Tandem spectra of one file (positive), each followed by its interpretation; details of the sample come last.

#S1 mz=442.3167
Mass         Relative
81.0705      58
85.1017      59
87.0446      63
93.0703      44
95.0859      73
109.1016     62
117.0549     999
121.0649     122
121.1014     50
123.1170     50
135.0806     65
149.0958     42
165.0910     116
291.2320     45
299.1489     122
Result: [M+NH4]+ of C24H40O6; a weak lead is CCCCCCCCCc1ccc(OCCOCCOCCOCC(=O)OC)cc1 or something close to it. (p = 0.51). Elutes at 688 s.
Fragment ions: m/z 81.0705 C6H9+; m/z 85.1017 C6H13+; m/z 87.0446 C4H7O2+; m/z 93.0703 C7H9+; m/z 95.0859 C7H11+; m/z 109.1016 C8H13+; m/z 117.0549 C5H9O3+; m/z 121.0649 C8H9O+; m/z 121.1014 C9H13+; m/z 123.1170 C9H15+; m/z 135.0806 C9H11O+; m/z 149.0958 C10H13O+; m/z 165.0910 C10H13O2+; m/z 291.2320 C19H31O2+; m/z 299.1489 C15H23O6+
Possible structures for C24H40O6 [M+NH4]+ (probability): 17% CCCCCCCCCc1ccc(OCCOCCOCCOCC(=O)OC)cc1; 83% something else

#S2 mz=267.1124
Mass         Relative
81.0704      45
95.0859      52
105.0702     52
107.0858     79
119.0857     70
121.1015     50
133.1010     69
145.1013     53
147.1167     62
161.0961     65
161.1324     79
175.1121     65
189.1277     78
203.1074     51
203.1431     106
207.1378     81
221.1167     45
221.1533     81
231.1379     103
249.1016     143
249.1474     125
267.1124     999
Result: Losses from the precursor: H2O to 249.1016. Fragments with one fitting formula: 147.1167 C11H15+, 145.1013 C11H13+, 133.1010 C10H13+, 121.1015 C9H13+, 119.0857 C9H11+, 107.0858 C8H11+, 105.0702 C8H9+, 95.0859 C7H11+, 81.0704 C6H9+. Formula: undetermined. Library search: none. Elutes at 817 s.

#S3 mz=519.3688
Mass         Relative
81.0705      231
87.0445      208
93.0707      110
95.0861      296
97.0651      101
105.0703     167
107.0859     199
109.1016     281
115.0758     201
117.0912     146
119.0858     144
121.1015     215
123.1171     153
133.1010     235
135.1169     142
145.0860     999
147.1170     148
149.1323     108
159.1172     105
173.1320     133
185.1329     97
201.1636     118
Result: Fragments with one fitting formula: 159.1172 C12H15+, 149.1323 C11H17+, 147.1170 C11H15+, 145.0860 C7H13O3+, 135.1169 C10H15+, 133.1010 C10H13+, 123.1171 C9H15+, 121.1015 C9H13+, 119.0858 C9H11+, 117.0912 C6H13O2+, 115.0758 C6H11O2+, 109.1016 C8H13+, 107.0859 C8H11+, 105.0703 C8H9+, 97.0651 C6H9O+, 87.0445 C4H7O2+. Tentative formulas, best first: C31H51O6+ (score 0.31, explains 81%). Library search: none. Elutes at 682 s.

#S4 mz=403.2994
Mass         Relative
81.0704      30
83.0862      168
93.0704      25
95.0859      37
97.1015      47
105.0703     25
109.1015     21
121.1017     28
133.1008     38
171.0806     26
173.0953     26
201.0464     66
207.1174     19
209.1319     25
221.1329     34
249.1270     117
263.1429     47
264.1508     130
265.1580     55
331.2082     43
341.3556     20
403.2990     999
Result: Fragments with one fitting formula: 121.1017 C9H13+, 109.1015 C8H13+, 105.0703 C8H9+, 97.1015 C7H13+, 95.0859 C7H11+, 93.0704 C7H9+, 81.0704 C6H9+. Formula: undetermined. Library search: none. Elutes at 767 s.

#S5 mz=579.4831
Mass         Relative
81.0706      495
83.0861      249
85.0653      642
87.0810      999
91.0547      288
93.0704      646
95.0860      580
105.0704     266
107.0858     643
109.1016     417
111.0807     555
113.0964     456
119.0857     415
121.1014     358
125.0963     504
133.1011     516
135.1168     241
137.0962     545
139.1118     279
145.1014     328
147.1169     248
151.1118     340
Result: Fragments with one fitting formula: 151.1118 C10H15O+, 147.1169 C11H15+, 145.1014 C11H13+, 139.1118 C9H15O+, 137.0962 C9H13O+, 135.1168 C10H15+, 133.1011 C10H13+, 125.0963 C8H13O+, 121.1014 C9H13+, 119.0857 C9H11+, 113.0964 C7H13O+, 111.0807 C7H11O+, 109.1016 C8H13+, 107.0858 C8H11+, 105.0704 C8H9+, 95.0860 C7H11+, 93.0704 C7H9+, 91.0547 C7H7+. Possible markers: 91.0547 (benzyl or tropylium). Formula: undetermined. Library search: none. Elutes at 683 s.

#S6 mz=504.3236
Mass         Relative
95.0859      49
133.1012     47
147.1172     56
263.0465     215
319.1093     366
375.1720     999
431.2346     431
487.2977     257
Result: Tentatively CC(C)(C)c1cc2c(c(C(C)(C)C)c1)OP(=O)(O)Oc1c(cc(C(C)(C)C)cc1C(C)(C)C)C2 (C29H43O4P, [M+NH4]+). (p = 0.61). Elutes at 736 s.
Fragment ions: m/z 95.0859 C7H11+; m/z 133.1012 C10H13+; m/z 147.1172 C11H15+; m/z 263.0465 C13H12O4P+; m/z 319.1093 C17H20O4P+; m/z 375.1720 C21H28O4P+; m/z 431.2346 C25H36O4P+ (loss of C4H11N); m/z 487.2977 C29H44O4P+ (loss of NH3)
Possible structures for C29H43O4P [M+NH4]+ (probability): 61% CC(C)(C)c1cc2c(c(C(C)(C)C)c1)OP(=O)(O)Oc1c(cc(C(C)(C)C)cc1C(C)(C)C)C2; 39% something else

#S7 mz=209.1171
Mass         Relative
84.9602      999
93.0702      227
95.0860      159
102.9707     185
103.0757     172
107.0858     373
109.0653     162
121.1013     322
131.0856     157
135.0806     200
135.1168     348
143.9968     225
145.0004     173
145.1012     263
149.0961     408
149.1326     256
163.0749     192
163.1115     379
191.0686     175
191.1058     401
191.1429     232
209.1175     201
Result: Composition C12H17O3+; not identified further. (p = 1.00). Elutes at 863 s.
Fragment ions: m/z 93.0702 C7H9+; m/z 95.0860 C7H11+; m/z 103.0757 C5H11O2+; m/z 107.0858 C8H11+; m/z 109.0653 C7H9O+; m/z 121.1013 C9H13+ (loss of C3H4O3); m/z 131.0856 C10H11+ (loss of C2H6O3); m/z 135.0806 C9H11O+ (loss of C3H6O2); m/z 135.1168 C10H15+ (loss of C2H2O3); m/z 145.1012 C11H13+ (loss of CH2O2 + H2O); m/z 149.0961 C10H13O+ (loss of C2H4O2); m/z 163.0749 C10H11O2+ (loss of C2H6O); m/z 163.1115 C11H15O+ (loss of CH2O2); m/z 191.1058 C12H15O2+ (loss of H2O); m/z 209.1175 C12H17O3+ (precursor)

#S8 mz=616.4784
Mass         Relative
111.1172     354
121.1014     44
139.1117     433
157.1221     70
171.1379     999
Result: Tentative formulas, best first: C34H66NO8+ (score 0.83, explains 92%). Assuming C34H66NO8+: peaks explained: 171.1379 C10H19O2+, 157.1221 C9H17O2+, 139.1117 C9H15O+, 121.1014 C9H13+, 111.1172 C8H15+. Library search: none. Elutes at 723 s.

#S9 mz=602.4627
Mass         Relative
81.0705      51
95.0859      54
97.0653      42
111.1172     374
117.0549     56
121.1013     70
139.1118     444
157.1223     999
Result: Tentative formulas, best first: C33H64NO8+ (score 0.75, explains 93%). Assuming C33H64NO8+: fragment formulas: 157.1223 C9H17O2+, 139.1118 C9H15O+, 121.1013 C9H13+, 117.0549 C5H9O3+, 111.1172 C8H15+, 97.0653 C6H9O+, 95.0859 C7H11+, 81.0705 C6H9+. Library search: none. Elutes at 699 s.

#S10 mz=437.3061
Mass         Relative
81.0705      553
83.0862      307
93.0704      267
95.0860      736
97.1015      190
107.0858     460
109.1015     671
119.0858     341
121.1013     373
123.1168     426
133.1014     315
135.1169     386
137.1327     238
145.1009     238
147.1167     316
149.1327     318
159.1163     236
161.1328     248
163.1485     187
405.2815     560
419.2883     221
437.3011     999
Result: Losses from the precursor: CH4O to 405.2815. Fragments with one fitting formula: 163.1485 C12H19+, 161.1328 C12H17+, 149.1327 C11H17+, 147.1167 C11H15+, 145.1009 C11H13+, 137.1327 C10H17+, 135.1169 C10H15+, 133.1014 C10H13+, 123.1168 C9H15+, 121.1013 C9H13+, 119.0858 C9H11+, 109.1015 C8H13+, 107.0858 C8H11+, 97.1015 C7H13+, 95.0860 C7H11+. Formula: undetermined. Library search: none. Elutes at 693 s.

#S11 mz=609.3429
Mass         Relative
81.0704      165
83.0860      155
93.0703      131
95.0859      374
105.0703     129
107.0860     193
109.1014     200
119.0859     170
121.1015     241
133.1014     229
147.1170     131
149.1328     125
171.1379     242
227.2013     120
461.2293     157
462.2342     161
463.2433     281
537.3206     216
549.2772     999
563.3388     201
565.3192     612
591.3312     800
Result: C37H45N4O4+; most likely C37H44N4O4 as [M+H]+. No structure assigned. (p = 0.85). Elutes at 699 s.
Fragment ions: m/z 81.0704 C6H9+; m/z 83.0860 C6H11+; m/z 93.0703 C7H9+; m/z 95.0859 C7H11+; m/z 105.0703 C8H9+; m/z 107.0860 C8H11+; m/z 109.1014 C8H13+; m/z 119.0859 C9H11+; m/z 121.1015 C9H13+; m/z 133.1014 C10H13+; m/z 147.1170 C11H15+; m/z 149.1328 C11H17+; m/z 171.1379 C10H19O2+; m/z 227.2013 C14H27O2+; m/z 563.3388 C36H43N4O2+ (loss of CH2O2)

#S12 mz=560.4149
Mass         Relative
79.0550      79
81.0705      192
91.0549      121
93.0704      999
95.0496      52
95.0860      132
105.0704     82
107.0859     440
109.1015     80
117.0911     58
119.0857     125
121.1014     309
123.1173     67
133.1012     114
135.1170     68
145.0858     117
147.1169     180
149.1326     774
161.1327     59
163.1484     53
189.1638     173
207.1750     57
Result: Best ion formula, uncertain: C30H58NO8+. The call may need more than this one scan. (p = 0.66). Elutes at 690 s.
Fragment ions: m/z 79.0550 C6H7+; m/z 81.0705 C6H9+; m/z 91.0549 C7H7+; m/z 93.0704 C7H9+; m/z 95.0496 C6H7O+; m/z 95.0860 C7H11+; m/z 105.0704 C8H9+; m/z 107.0859 C8H11+; m/z 109.1015 C8H13+; m/z 117.0911 C6H13O2+; m/z 119.0857 C9H11+; m/z 121.1014 C9H13+; m/z 123.1173 C9H15+; m/z 133.1012 C10H13+; m/z 135.1170 C10H15+; m/z 145.0858 C7H13O3+; m/z 147.1169 C11H15+; m/z 149.1326 C11H17+; m/z 161.1327 C12H17+; m/z 163.1484 C12H19+; m/z 189.1638 C14H21+; m/z 207.1750 C14H23O+

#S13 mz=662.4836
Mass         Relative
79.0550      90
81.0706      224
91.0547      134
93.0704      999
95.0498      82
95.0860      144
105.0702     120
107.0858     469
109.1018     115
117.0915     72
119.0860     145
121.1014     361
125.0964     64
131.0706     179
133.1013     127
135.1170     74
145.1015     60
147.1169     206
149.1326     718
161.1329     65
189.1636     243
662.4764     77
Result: Tentative formulas, best first: C35H68NO10+ (score 0.78, explains 84%). Assuming C35H68NO10+: fragment formulas: 189.1636 C14H21+, 161.1329 C12H17+, 149.1326 C11H17+, 147.1169 C11H15+, 145.1015 C11H13+, 135.1170 C10H15+, 133.1013 C10H13+, 131.0706 C6H11O3+, 125.0964 C8H13O+, 121.1014 C9H13+, 119.0860 C9H11+, 117.0915 C6H13O2+, 109.1018 C8H13+, 107.0858 C8H11+, 105.0702 C8H9+, 95.0860 C7H11+, 95.0498 C6H7O+, 93.0704 C7H9+, 91.0547 C7H7+, 81.0706 C6H9+, 79.0550 C6H7+. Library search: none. Elutes at 696 s.

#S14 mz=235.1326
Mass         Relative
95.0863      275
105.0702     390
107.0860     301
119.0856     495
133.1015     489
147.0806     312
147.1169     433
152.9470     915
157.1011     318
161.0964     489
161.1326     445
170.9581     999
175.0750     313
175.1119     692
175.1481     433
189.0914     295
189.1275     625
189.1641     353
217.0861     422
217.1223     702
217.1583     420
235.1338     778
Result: Composition C14H19O3+; not identified further. (p = 1.00). Elutes at 804 s.
Fragment ions: m/z 95.0863 C7H11+; m/z 105.0702 C8H9+; m/z 107.0860 C8H11+; m/z 119.0856 C9H11+; m/z 133.1015 C10H13+; m/z 147.0806 C10H11O+ (loss of C4H8O2); m/z 147.1169 C11H15+ (loss of C3H4O3); m/z 157.1011 C12H13+ (loss of C2H6O3); m/z 161.0964 C11H13O+ (loss of C3H6O2); m/z 161.1326 C12H17+ (loss of C2H2O3); m/z 175.0750 C11H11O2+ (loss of C3H8O); m/z 175.1119 C12H15O+ (loss of C2H4O2); m/z 189.0914 C12H13O2+ (loss of C2H6O); m/z 189.1275 C13H17O+ (loss of CH2O2); m/z 217.1223 C14H17O2+ (loss of H2O); m/z 235.1338 C14H19O3+ (precursor)

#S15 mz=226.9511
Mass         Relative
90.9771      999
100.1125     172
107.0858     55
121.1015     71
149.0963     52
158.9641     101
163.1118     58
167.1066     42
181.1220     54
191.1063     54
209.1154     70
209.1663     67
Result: Reads as salt cluster ion (C3H3O6Na4+). A better scan would help confirm this. (p = 0.95). Elutes at 874 s.

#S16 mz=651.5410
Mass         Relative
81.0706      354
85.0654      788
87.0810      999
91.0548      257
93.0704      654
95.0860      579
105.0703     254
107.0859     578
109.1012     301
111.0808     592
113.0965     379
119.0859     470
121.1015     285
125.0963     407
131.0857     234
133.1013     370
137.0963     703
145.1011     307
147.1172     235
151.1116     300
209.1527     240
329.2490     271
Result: Fragments with one fitting formula: 151.1116 C10H15O+, 147.1172 C11H15+, 145.1011 C11H13+, 137.0963 C9H13O+, 133.1013 C10H13+, 131.0857 C10H11+, 125.0963 C8H13O+, 121.1015 C9H13+, 119.0859 C9H11+, 113.0965 C7H13O+, 111.0808 C7H11O+, 109.1012 C8H13+, 107.0859 C8H11+, 105.0703 C8H9+, 95.0860 C7H11+. Formula: undetermined. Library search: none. Elutes at 705 s.

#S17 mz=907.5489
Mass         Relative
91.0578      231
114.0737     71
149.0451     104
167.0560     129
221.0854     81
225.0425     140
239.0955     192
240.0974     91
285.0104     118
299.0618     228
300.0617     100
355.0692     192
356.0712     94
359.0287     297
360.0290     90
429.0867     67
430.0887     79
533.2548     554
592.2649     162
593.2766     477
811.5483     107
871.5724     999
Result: Losses from the precursor: HCl to 871.5724. Fragments with one fitting formula: 167.0560 C6H7N4O2+. Formula: undetermined. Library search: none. Elutes at 743 s.

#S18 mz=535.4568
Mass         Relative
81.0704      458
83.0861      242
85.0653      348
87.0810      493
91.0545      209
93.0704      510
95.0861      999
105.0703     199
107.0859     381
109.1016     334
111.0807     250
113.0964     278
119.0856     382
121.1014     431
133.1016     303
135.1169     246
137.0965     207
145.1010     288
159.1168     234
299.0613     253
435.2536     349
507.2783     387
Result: Fragments with one fitting formula: 159.1168 C12H15+, 145.1010 C11H13+, 137.0965 C9H13O+, 135.1169 C10H15+, 133.1016 C10H13+, 121.1014 C9H13+, 119.0856 C9H11+, 113.0964 C7H13O+, 111.0807 C7H11O+, 109.1016 C8H13+, 107.0859 C8H11+, 105.0703 C8H9+, 91.0545 C7H7+, 85.0653 C5H9O+. Possible markers: 91.0545 (benzyl or tropylium). Formula: undetermined. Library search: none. Elutes at 705 s.

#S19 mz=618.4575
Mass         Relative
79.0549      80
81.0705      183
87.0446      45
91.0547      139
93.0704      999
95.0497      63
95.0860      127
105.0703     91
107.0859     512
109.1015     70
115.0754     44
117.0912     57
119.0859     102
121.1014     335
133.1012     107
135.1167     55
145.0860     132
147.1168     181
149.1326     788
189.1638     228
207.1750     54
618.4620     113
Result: Tentative formulas, best first: C33H64NO9+ (score 0.75, explains 86%). Assuming C33H64NO9+: peaks explained: 207.1750 C14H23O+, 189.1638 C14H21+, 149.1326 C11H17+, 147.1168 C11H15+, 145.0860 C7H13O3+, 135.1167 C10H15+, 133.1012 C10H13+, 121.1014 C9H13+, 119.0859 C9H11+, 117.0912 C6H13O2+, 115.0754 C6H11O2+, 109.1015 C8H13+, 107.0859 C8H11+, 105.0703 C8H9+, 95.0860 C7H11+, 95.0497 C6H7O+, 93.0704 C7H9+, 91.0547 C7H7+, 87.0446 C4H7O2+, 81.0705 C6H9+, 79.0549 C6H7+. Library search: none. Elutes at 694 s.

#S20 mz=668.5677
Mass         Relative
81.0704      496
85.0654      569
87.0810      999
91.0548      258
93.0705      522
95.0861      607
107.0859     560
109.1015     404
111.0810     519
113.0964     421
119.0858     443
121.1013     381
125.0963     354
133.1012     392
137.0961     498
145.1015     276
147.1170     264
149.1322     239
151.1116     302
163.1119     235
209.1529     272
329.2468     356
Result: Fragments with one fitting formula: 163.1119 C11H15O+, 151.1116 C10H15O+, 149.1322 C11H17+, 147.1170 C11H15+, 145.1015 C11H13+, 137.0961 C9H13O+, 133.1012 C10H13+, 125.0963 C8H13O+, 121.1013 C9H13+, 119.0858 C9H11+, 113.0964 C7H13O+, 111.0810 C7H11O+, 109.1015 C8H13+, 107.0859 C8H11+, 81.0704 C6H9+. Formula: undetermined. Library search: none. Elutes at 705 s.

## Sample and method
Source given for the study: environmental samples
MS platform: Q Exactive
Preparation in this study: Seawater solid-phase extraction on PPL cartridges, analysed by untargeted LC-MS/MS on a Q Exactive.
Material: coastal sea water DOM
Extract: PPL solid-phase extraction
Data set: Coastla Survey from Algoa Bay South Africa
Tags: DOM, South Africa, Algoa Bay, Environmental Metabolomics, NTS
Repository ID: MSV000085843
